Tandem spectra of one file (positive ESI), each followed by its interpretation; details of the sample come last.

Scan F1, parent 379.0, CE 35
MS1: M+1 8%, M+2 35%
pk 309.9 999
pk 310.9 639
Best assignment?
Reads as inorganic or metal-containing ion. Retention time: 967 s.

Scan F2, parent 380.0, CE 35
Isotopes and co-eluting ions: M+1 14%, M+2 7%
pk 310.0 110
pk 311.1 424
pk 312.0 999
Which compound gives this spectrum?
Reads as inorganic or metal-containing ion. A better scan would help confirm this. Retention time: 968 s.

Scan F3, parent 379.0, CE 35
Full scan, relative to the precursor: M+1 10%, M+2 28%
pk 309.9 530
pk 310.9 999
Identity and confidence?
Reads as inorganic or metal-containing ion. A better scan would help confirm this. Retention time: 969 s.

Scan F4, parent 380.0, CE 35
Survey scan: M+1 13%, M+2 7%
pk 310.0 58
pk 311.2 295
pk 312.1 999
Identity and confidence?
Reads as inorganic or metal-containing ion. A better scan would help confirm this. Retention time: 970 s.

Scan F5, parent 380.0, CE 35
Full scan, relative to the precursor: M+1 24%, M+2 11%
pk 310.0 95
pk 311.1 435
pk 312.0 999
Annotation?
Reads as inorganic or metal-containing ion. A better scan would help confirm this. Retention time: 972 s.

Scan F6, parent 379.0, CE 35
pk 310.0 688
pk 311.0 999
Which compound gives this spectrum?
Reads as inorganic or metal-containing ion. A better scan would help confirm this. Retention time: 973 s.

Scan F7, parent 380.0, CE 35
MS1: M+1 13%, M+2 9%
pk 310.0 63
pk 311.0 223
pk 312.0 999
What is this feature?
Reads as inorganic or metal-containing ion. Retention time: 974 s.

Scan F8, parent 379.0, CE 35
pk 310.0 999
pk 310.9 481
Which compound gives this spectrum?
Reads as inorganic or metal-containing ion. A better scan would help confirm this. Retention time: 974 s.

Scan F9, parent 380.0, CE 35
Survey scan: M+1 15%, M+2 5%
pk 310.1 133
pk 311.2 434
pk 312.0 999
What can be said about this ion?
Reads as inorganic or metal-containing ion. A better scan would help confirm this. Retention time: 976 s.

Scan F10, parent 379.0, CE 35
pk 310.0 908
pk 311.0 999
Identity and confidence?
Reads as inorganic or metal-containing ion. A better scan would help confirm this. Retention time: 976 s.

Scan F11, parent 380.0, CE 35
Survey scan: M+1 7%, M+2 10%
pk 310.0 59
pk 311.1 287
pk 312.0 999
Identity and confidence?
Reads as inorganic or metal-containing ion. A better scan would help confirm this. Retention time: 978 s.

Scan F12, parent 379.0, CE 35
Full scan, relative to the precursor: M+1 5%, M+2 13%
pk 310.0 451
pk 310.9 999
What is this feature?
Reads as inorganic or metal-containing ion. A better scan would help confirm this. Retention time: 978 s.

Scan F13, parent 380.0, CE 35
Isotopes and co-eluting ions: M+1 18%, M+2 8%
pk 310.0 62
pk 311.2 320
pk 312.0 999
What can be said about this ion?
Reads as inorganic or metal-containing ion. A better scan would help confirm this. Retention time: 980 s.

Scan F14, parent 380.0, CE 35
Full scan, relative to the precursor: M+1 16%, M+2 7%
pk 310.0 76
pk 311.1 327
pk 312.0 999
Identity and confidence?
Reads as inorganic or metal-containing ion. A better scan would help confirm this. Retention time: 982 s.

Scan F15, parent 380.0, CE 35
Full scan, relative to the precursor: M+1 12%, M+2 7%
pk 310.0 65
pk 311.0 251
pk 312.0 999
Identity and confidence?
Reads as inorganic or metal-containing ion. A better scan would help confirm this. Retention time: 984 s.

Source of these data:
Study organism: Spinacia oleracea
MS platform: LTQ-FT (Thermo Fisher Scientific)
Sample metadata: cultivar: Nihon; treatment: UV cut film; tissue: leaf
